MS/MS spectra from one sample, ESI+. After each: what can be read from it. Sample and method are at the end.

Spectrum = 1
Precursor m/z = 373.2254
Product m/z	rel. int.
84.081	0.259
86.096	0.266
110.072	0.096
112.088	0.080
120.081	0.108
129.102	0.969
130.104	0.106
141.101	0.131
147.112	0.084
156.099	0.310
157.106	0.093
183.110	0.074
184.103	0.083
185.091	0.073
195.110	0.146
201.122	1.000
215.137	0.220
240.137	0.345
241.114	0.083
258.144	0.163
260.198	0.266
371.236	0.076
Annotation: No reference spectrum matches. Tentative formulas, best first: C17H33N4O3S+ 0.08. By mass alone: 147.112 C6H15N2O2+, 120.081 C8H10N+, 86.096 C5H12N+, 84.081 C5H10N+. Possible markers: 86.096 (leucine or isoleucine immonium), 84.081 (lysine or pipecolate immonium). It comes off at 2.9 min.

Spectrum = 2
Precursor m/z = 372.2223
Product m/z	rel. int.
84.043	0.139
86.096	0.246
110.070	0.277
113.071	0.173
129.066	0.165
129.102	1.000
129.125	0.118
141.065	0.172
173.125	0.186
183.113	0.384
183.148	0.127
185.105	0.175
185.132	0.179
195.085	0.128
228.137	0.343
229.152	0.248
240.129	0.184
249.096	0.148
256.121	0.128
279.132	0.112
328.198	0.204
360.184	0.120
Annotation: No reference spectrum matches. Formula: undetermined. By mass alone: 141.065 C6H9N2O2+, 129.102 C6H13N2O+, 113.071 C5H9N2O+, 110.070 C5H8N3+, 86.096 C5H12N+. Possible markers: 110.070 (histidine immonium), 86.096 (leucine or isoleucine immonium). It comes off at 2.8 min.

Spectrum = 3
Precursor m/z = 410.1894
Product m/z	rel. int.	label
84.044	0.146	C4H6NO+
87.102	0.141
136.074	0.140
141.103	0.166
165.053	0.169
182.076	0.298	C4H12N3O5+
183.109	0.138
201.123	1.000	C9H17N2O3+
210.159	0.129	C11H20N3O+
226.119	0.142
229.152	0.371
240.134	0.179	C11H18N3O3+
251.102	0.137	C12H15N2O4+
263.145	0.180
267.107	0.132
315.165	0.149	C15H25NO6+•
329.189	0.138
336.684	0.223
340.165	0.156
348.207	0.152
371.244	0.137
386.179	0.171
Annotation: Likely formula C19H27N3O7 ([M+H]+, ion C19H28N3O7+). This scan alone may not settle the call. It comes off at 2.9 min.
Ranked candidates for C19H27N3O7 [M+H]+: 0.15 Glu-Val-Tyr, CC(C)C(NC(=O)C(N)CCC(=O)O)C(=O)NC(Cc1ccc(O)cc1)C(=O)O; 0.09 Val-Glu-Tyr, CC(C)C(N)C(=O)NC(CCC(=O)O)C(=O)NC(Cc1ccc(O)cc1)C(=O)O; 0.05 Asp-Ile-Tyr, CCC(C)C(NC(=O)C(N)CC(=O)O)C(=O)NC(Cc1ccc(O)cc1)C(=O)O; 0.05 Asp-Leu-Tyr, CC(C)CC(NC(=O)C(N)CC(=O)O)C(=O)NC(Cc1ccc(O)cc1)C(=O)O; 0.66 something else

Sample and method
Source: Homo sapiens
Mass spectrometer: maXis
Sample metadata: extract: ethyl acetate and methanol; material: sputum; clinical group: cystic fibrosis; method: Bruker maXis Impact II, C18 reversed-phase LC-MS/MS
Project: Longitudinal CF Sputum Samples
Keywords: Cystic Fibrosis
